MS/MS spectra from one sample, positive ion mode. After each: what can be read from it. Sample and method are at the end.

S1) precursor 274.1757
70.065, 6 <C4H8N+> | 72.081, 25 <C4H10N+> | 84.081, 2 | 86.096, 3 | 91.054, 4 | 95.060, 1 | 110.071, 41 <C5H8N3+ loss of C7H16O4> | 118.086, 16 <C5H12NO2+ loss of C7H12N2O2> | 120.081, 3 | 127.050, 2 | 129.102, 100 <C6H13N2O+ loss of C6H11NO3> | 143.118, 5 <C7H15N2O+ loss of C5H9NO3> | 144.065, 1 | 155.045, 2 | 156.077, 34 <C6H10N3O2+ loss of C6H14O2> | 157.097, 36 <C7H13N2O2+ loss of C5H11NO2> | 161.092, 3 | 170.037, 4 | 171.040, 8 | 171.113, 2 | 172.075, 3 | 175.107, 2 | 175.120, 1 | 189.102, 8 <C11H13N2O+ loss of CH11NO3> | 199.015, 1 | 200.019, 3 | 216.042, 2 | 217.046, 15 | 217.097, 12 | 217.153, 1 | 228.062, 4 | 228.113, 19 | 229.097, 1 | 256.108, 4 | 257.091, 2
Annotation?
Tentatively Gly-Val-Val, CC(C)C(NC(=O)C(NC(=O)CN)C(C)C)C(=O)O or a related isomer (C12H23N3O4, [M+H]+). (p = 0.50). RT 8.0 min.
Chance of each structure for C12H23N3O4 [M+H]+: Gly-Val-Val, CC(C)C(NC(=O)C(NC(=O)CN)C(C)C)C(=O)O 0.38; something else 0.62

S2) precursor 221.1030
57.912, 3 | 58.066, 4 | 74.060, 5 <C3H8NO+ loss of C7H5N3O> | 84.045, 6 <C4H6NO+ loss of C6H7N3O> | 86.096, 10 | 91.054, 4 | 101.071, 15 <C4H9N2O+ loss of C6H4N2O> | 118.065, 7 <C8H8N+ loss of C2H5N3O2> | 119.050, 5 <C8H7O+ loss of C2H6N4O> | 120.081, 19 <C8H10N+ loss of C2H3N3O2> | 121.065, 3 | 135.092, 15 <C8H11N2+ loss of C2H2N2O2> | 147.064, 4 | 158.096, 6 | 161.071, 100 <C9H9N2O+ loss of CH4N2O> | 175.086, 32 | 176.107, 18 | 177.103, 5 | 178.097, 5 <C9H12N3O+ loss of HNCO> | 203.082, 5 | 204.066, 5
What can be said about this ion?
C10H13N4O2+; most likely C10H12N4O2 as [M+H]+. No structure assigned. (p = 0.76). RT 8.1 min.

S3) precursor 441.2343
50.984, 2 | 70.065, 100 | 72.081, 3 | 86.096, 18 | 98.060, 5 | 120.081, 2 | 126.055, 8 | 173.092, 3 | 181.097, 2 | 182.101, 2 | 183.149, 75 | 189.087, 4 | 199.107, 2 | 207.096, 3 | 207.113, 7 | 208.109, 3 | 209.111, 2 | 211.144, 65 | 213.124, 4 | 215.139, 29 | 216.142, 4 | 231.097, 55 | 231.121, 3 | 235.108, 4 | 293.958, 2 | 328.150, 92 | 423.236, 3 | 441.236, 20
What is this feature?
Low-mass fragments fit 126.055 C6H8NO2+, 86.096 C5H12N+, 70.065 C4H8N+. Formula candidates: C20H33N4O7+ (93% of fragment height). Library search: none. RT 8.1 min.

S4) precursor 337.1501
60.045, 3 | 70.029, 3 | 70.065, 11 <C4H8N+> | 72.081, 11 <C4H10N+> | 75.055, 3 | 84.044, 2 | 86.096, 10 <C5H12N+> | 101.071, 5 <C4H9N2O+> | 112.039, 3 | 115.050, 11 <C4H7N2O2+> | 120.081, 47 <C8H10N+> | 127.050, 70 <C5H7N2O2+> | 128.107, 9 <C7H14NO+> | 129.102, 4 <C6H13N2O+> | 138.019, 2 | 144.077, 16 <C5H10N3O2+ loss of C10H11NO3> | 155.045, 59 <C6H7N2O3+ loss of C9H14N2O2> | 166.086, 37 <C9H12NO2+ loss of C6H9N3O3> | 172.072, 100 <C6H10N3O3+ loss of C9H11NO2> | 175.119, 4 | 189.102, 5 <C11H13N2O+ loss of C4H8N2O4> | 197.129, 3 | 200.071, 6 <C12H10NO2+ loss of C3H11N3O3> | 217.097, 48 <C12H13N2O2+ loss of C3H8N2O3> | 229.098, 10 <C13H13N2O2+ loss of C2H8N2O3> | 240.098, 2 | 245.092, 17 <C13H13N2O3+ loss of C2H8N2O2> | 246.076, 8 <C13H12NO4+ loss of C2H9N3O> | 257.092, 8 <C14H13N2O3+ loss of CH8N2O2> | 263.102, 14 <C13H15N2O4+ loss of C2H6N2O> | 264.151, 3 | 274.118, 92 <C14H16N3O3+ loss of CH5NO2> | 280.130, 4 <C13H18N3O4+ loss of C2H3NO> | 302.115, 9 | 304.160, 3 | 320.124, 3
Identity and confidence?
Tentatively Gly-Asn-Phe, NCC(=O)NC(CC(N)=O)C(=O)NC(Cc1ccccc1)C(=O)O or a related isomer (C15H20N4O5, [M+H]+). Class: Carboxylic acids and derivatives. (p = 0.66). RT 8.1 min.
Chance of each structure for C15H20N4O5 [M+H]+: Gly-Asn-Phe, NCC(=O)NC(CC(N)=O)C(=O)NC(Cc1ccccc1)C(=O)O 0.66; something else 0.34

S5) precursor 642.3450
70.065, 8 <C4H8N+> | 127.086, 2 | 155.082, 8 <C7H11N2O2+> | 173.128, 5 <C8H17N2O2+> | 181.097, 1 | 187.108, 54 <C8H15N2O3+> | 199.108, 2 | 201.123, 10 <C9H17N2O3+> | 238.118, 1 | 244.129, 21 <C10H18N3O4+> | 252.134, 3 | 256.129, 3 | 258.145, 1 | 302.171, 6 <C13H24N3O5+> | 323.172, 1 | 341.182, 100 <C15H25N4O5+> | 355.198, 1 | 424.221, 1 | 438.231, 1 | 442.229, 17 <C19H32N5O7+> | 456.246, 1 | 642.348, 4 <C28H48N7O10+ (precursor)>
What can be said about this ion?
C28H48N7O10+; most likely C28H47N7O10 as [M+H]+. No structure assigned. Class: Polypeptides. (p = 0.88). RT 8.1 min.
Chance of each structure for C28H47N7O10 [M+H]+: CC(NC(=O)C1CCCN1C(=O)CNC(=O)C1CCCN1C(=O)C(NC(=O)C(NC(=O)C(N)C(C)O)C(C)C)C(C)O)C(=O)O (in silico) 0.14; something else 0.86

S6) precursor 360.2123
69.070, 2 | 86.096, 100 <C5H12N+> | 199.180, 78 <C11H23N2O+ loss of C5H7NO5> | 227.175, 22 <C12H23N2O2+ loss of C4H7NO4> | 247.129, 14 <C10H19N2O5+ loss of C6H11NO> | 360.215, 2 <C16H30N3O6+ (precursor)>
Identity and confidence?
C16H30N3O6+; most likely C16H29N3O6 as [M+H]+. No structure assigned. (p = 0.99). RT 8.1 min.
Chance of each structure for C16H29N3O6 [M+H]+: Ile-Ile-Asp, CCC(C)C(N)C(=O)NC(C(=O)NC(CC(=O)O)C(=O)O)C(C)CC 0.11; Ile-Leu-Asp, CCC(C)C(N)C(=O)NC(CC(C)C)C(=O)NC(CC(=O)O)C(=O)O 0.09; Leu-Ile-Asp, CCC(C)C(NC(=O)C(N)CC(C)C)C(=O)NC(CC(=O)O)C(=O)O 0.08; Leu-Leu-Asp, CC(C)CC(N)C(=O)NC(CC(C)C)C(=O)NC(CC(=O)O)C(=O)O 0.06; something else 0.66

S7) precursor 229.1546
51.963, 1 | 55.055, 4 | 55.943, 2 | 64.024, 2 | 69.070, 2 | 70.065, 62 <C4H8N+ loss of C7H13NO3> | 71.068, 20 | 72.081, 82 <C4H10N+ loss of C7H11NO3> | 84.044, 19 <C4H6NO+ loss of C7H15NO2> | 84.081, 11 <C5H10N+ loss of C6H11NO3> | 86.096, 100 <C5H12N+ loss of C6H9NO3> | 87.100, 39 | 88.103, 7 | 100.051, 8 | 102.018, 2 | 103.054, 4 <C8H7+ loss of C3H14N2O3> | 116.071, 69 <C5H10NO2+ loss of C6H11NO> | 117.074, 56 | 118.032, 2 | 118.075, 58 | 120.056, 2 | 120.081, 98 <C8H10N+ loss of C3H11NO3> | 129.102, 29 <C6H13N2O+ loss of C5H8O2> | 132.102, 6 <C6H14NO2+ loss of C5H7NO> | 143.055, 2 | 144.102, 2 | 155.090, 2 | 155.118, 3 | 171.055, 3 | 173.129, 3 | 185.072, 5 | 186.092, 22 | 187.107, 5 <C8H15N2O3+ loss of C3H6> | 200.139, 7 | 203.082, 3 | 214.060, 3
Annotation?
C11H21N2O3+; most likely C11H20N2O3 as [M+H]+. No structure assigned. Class: Carboxylic acids and derivatives. (p = 0.84). RT 8.1 min.

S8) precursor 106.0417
50.900, 2 | 53.039, 2 | 60.045, 25 | 64.927, 3 | 70.065, 70 <C4H8N+ loss of HCl> | 71.073, 18 | 79.054, 6 | 80.058, 5 | 89.015, 7 <C4H6Cl+ loss of NH3> | 91.055, 4 | 92.079, 4 | 96.053, 4 | 104.058, 4 | 106.042, 100 <C4H9ClN+ (precursor)>
Which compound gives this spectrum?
Tentative composition C4H9ClN+. The call may need more than this one scan. (p = 0.84). RT 8.1 min.
Chance of each structure for C4H8ClN [M+H]+: 1-chlorobutan-2-imine, CCC(=N)CCl 0.18; 3-chlorobut-2-en-2-amine, CC(N)=C(C)Cl 0.18; 3-chloro-2-methylprop-1-en-1-amine, CC(=CN)CCl 0.05; 1-chloro-2-methylprop-1-en-1-amine, CC(C)=C(N)Cl 0.04; something else 0.55

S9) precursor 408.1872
70.065, 4 <C4H8N+> | 83.060, 17 <C4H7N2+> | 84.044, 69 <C4H6NO+> | 87.055, 12 <C3H7N2O+> | 101.071, 23 <C4H9N2O+> | 120.081, 82 <C8H10N+> | 128.082, 4 | 129.066, 5 <C5H9N2O2+> | 132.077, 11 <C4H10N3O2+> | 166.086, 100 <C9H12NO2+> | 181.061, 22 <C8H9N2O3+> | 197.103, 24 <C8H13N4O2+> | 198.087, 26 <C8H12N3O3+> | 200.071, 4 | 209.056, 30 <C9H9N2O4+ loss of C9H17N3O2> | 215.114, 5 <C8H15N4O3+ loss of C10H11NO3> | 217.097, 7 <C12H13N2O2+ loss of C6H13N3O4> | 225.098, 49 <C9H13N4O3+ loss of C9H13NO3> | 226.082, 68 <C9H12N3O4+ loss of C9H14N2O2> | 227.066, 3 | 243.109, 48 <C9H15N4O4+ loss of C9H11NO2> | 244.092, 4 <C9H14N3O5+ loss of C9H12N2O> | 245.092, 12 <C13H13N2O3+ loss of C5H13N3O3> | 246.075, 7 <C13H12NO4+ loss of C5H14N4O2> | 262.117, 5 | 263.103, 12 <C13H15N2O4+ loss of C5H11N3O2> | 280.129, 18 <C13H18N3O4+ loss of C5H8N2O2> | 300.134, 4 <C16H18N3O3+ loss of C2H8N2O3> | 328.129, 79 <C17H18N3O4+ loss of CH8N2O2> | 356.123, 8 | 373.150, 25 <C18H21N4O5+ loss of H2O + NH3> | 374.135, 17 | 390.177, 99 <C18H24N5O5+ loss of H2O> | 390.229, 4 | 391.161, 13 <C18H23N4O6+ loss of NH3> | 408.187, 14 <C18H26N5O6+ (precursor)>
Identity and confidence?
Tentatively Gln-Asn-Phe, NC(=O)CCC(N)C(=O)NC(CC(N)=O)C(=O)NC(Cc1ccccc1)C(=O)O or a related isomer (C18H25N5O6, [M+H]+). (p = 0.61). RT 8.2 min.
Chance of each structure for C18H25N5O6 [M+H]+: Gln-Asn-Phe, NC(=O)CCC(N)C(=O)NC(CC(N)=O)C(=O)NC(Cc1ccccc1)C(=O)O 0.61; something else 0.39

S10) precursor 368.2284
70.065, 5 <C4H8N+> | 72.081, 5 <C4H10N+> | 86.096, 2 | 110.071, 34 <C5H8N3+> | 120.081, 2 | 121.084, 2 | 136.075, 1 | 138.066, 4 <C6H8N3O+> | 156.077, 5 <C6H10N3O2+> | 159.112, 1 | 164.118, 4 <C9H14N3+> | 166.061, 52 <C7H8N3O2+> | 192.113, 1 | 193.145, 2 | 209.140, 25 <C10H17N4O+ loss of C7H13NO3> | 220.086, 1 | 220.108, 34 <C11H14N3O2+ loss of C6H16N2O2> | 223.155, 4 | 237.134, 100 <C11H17N4O2+ loss of C6H13NO2> | 251.150, 10 <C12H19N4O2+ loss of C5H11NO2> | 255.145, 7 <C11H19N4O3+ loss of C6H11NO> | 269.161, 74 <C12H21N4O3+ loss of C5H9NO> | 333.191, 2 | 350.179, 1 | 350.218, 6 <C17H28N5O3+ loss of H2O> | 368.229, 31 <C17H30N5O4+ (precursor)>
Which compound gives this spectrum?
Tentatively CC(C)CC(NC(=O)C(Cc1cnc[nH]1)NC(=O)C(N)C(C)C)C(=O)O or a related isomer (C17H29N5O4, [M+H]+). Class: Polypeptides. (p = 0.52). RT 8.2 min.
Chance of each structure for C17H29N5O4 [M+H]+: CCC(C)C(NC(=O)C(Cc1cnc[nH]1)NC(=O)C(N)C(C)C)C(=O)O 0.12; CC(C)CC(NC(=O)C(Cc1cnc[nH]1)NC(=O)C(N)C(C)C)C(=O)O 0.12; something else 0.76

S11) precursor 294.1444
70.065, 1 | 83.060, 22 <C4H7N2+> | 84.044, 18 <C4H6NO+> | 84.081, 1 | 86.096, 1 | 101.071, 9 <C4H9N2O+ loss of C10H11NO3> | 120.081, 31 <C8H10N+ loss of C6H10N2O4> | 129.066, 2 | 129.102, 2 | 147.113, 1 | 166.086, 58 <C9H12NO2+ loss of C5H8N2O2> | 186.092, 3 | 230.129, 8 <C13H16N3O+ loss of CH2O2 + H2O> | 231.113, 48 <C13H15N2O2+ loss of CH5NO2> | 232.096, 3 | 253.152, 4 | 259.108, 4 <C14H15N2O3+ loss of H2O + NH3> | 276.134, 100 <C14H18N3O3+ loss of H2O> | 277.118, 43 <C14H17N2O4+ loss of NH3> | 277.149, 1 | 294.145, 2 <C14H20N3O4+ (precursor)>
Identity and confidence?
Tentatively Gln-Phe, NC(=O)CCC(N)C(=O)NC(Cc1ccccc1)C(=O)O or a related isomer (C14H19N3O4, [M+H]+). Class: Carboxylic acids and derivatives. (p = 0.68). RT 8.2 min.
Chance of each structure for C14H19N3O4 [M+H]+: Gln-Phe, NC(=O)CCC(N)C(=O)NC(Cc1ccccc1)C(=O)O 0.68; something else 0.32

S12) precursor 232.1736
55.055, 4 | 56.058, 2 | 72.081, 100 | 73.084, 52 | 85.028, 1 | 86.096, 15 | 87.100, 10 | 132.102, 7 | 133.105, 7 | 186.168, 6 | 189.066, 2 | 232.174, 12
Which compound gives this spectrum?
Tentatively ValylIsoleucine, CCC(C)C(NC(=O)C(N)C(C)C)C(=O)O or a related isomer (C11H22N2O3, [M+H]+). Class: Carboxylic acids and derivatives. What was isolated is the M+1 isotope of that ion. (p = 0.51). RT 8.2 min.

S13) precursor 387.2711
70.065, 4 <C4H8N+> | 72.081, 8 <C4H10N+> | 86.096, 1 | 112.087, 1 | 113.071, 1 | 115.086, 1 | 129.102, 1 | 142.097, 1 | 158.093, 1 | 173.092, 1 | 175.119, 3 <C6H15N4O2+> | 185.103, 1 | 195.161, 1 | 215.139, 1 | 229.155, 1 | 239.150, 15 <C11H19N4O2+ loss of C6H16N2O2> | 256.176, 6 <C11H22N5O2+ loss of C6H13NO2> | 257.161, 2 | 271.176, 8 <C12H23N4O3+ loss of C5H12N2O> | 274.187, 54 <C11H24N5O3+ loss of C6H11NO> | 288.204, 1 | 328.222, 1 | 352.234, 1 | 353.216, 1 | 370.245, 3 <C17H32N5O4+ loss of NH3> | 387.271, 100 <C17H35N6O4+ (precursor)>
Annotation?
C17H35N6O4+; most likely C17H34N6O4 as [M+H]+. No structure assigned. Class: Polypeptides. A better scan would help confirm this. (p = 0.92). RT 8.2 min.
Chance of each structure for C17H34N6O4 [M+H]+: Val-Arg-Ile, CCC(C)C(NC(=O)C(CCCN=C(N)N)NC(=O)C(N)C(C)C)C(=O)O 0.09; Val-Arg-Leu, CC(C)CC(NC(=O)C(CCCN=C(N)N)NC(=O)C(N)C(C)C)C(=O)O 0.08; something else 0.83

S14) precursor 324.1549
60.045, 8 <C2H6NO+> | 70.065, 2 | 72.081, 2 | 86.096, 3 | 90.055, 2 | 120.081, 100 <C8H10N+> | 131.082, 1 | 159.076, 3 | 159.091, 2 | 162.091, 11 <C10H12NO+ loss of C5H10N2O4> | 177.087, 44 <C6H13N2O4+ loss of C9H9NO> | 187.072, 2 | 189.102, 2 | 207.113, 57 <C11H15N2O2+ loss of C4H7NO3> | 217.097, 5 <C12H13N2O2+ loss of C3H9NO3> | 235.107, 31 <C12H15N2O3+ loss of C3H7NO2> | 237.090, 3 | 283.095, 1 | 306.144, 3 | 324.155, 3 <C15H22N3O5+ (precursor)>
Annotation?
Likely Phe-Ser-Ala, CC(NC(=O)C(CO)NC(=O)C(N)Cc1ccccc1)C(=O)O or a close isomer (C15H21N3O5, [M+H]+). (p = 0.72). RT 8.2 min.
Chance of each structure for C15H21N3O5 [M+H]+: Phe-Ser-Ala, CC(NC(=O)C(CO)NC(=O)C(N)Cc1ccccc1)C(=O)O 0.72; something else 0.28

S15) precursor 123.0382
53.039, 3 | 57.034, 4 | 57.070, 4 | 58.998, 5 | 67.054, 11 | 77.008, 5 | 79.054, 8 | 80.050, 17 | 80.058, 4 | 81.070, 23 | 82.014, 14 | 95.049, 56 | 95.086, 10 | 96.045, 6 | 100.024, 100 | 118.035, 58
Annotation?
Formula: undetermined. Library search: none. RT 8.2 min.

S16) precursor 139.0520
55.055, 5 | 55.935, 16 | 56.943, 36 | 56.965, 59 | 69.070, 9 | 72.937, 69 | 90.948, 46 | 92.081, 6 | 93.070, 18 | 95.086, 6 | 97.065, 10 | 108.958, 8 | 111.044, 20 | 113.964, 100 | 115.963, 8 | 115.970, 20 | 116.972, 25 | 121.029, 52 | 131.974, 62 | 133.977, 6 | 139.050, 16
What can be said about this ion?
Reads as inorganic or metal-containing ion. (p = 0.80). RT 8.2 min.

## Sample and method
Source: Homo sapiens
Method: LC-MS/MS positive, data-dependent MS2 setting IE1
Material: vaginal fluid
Title: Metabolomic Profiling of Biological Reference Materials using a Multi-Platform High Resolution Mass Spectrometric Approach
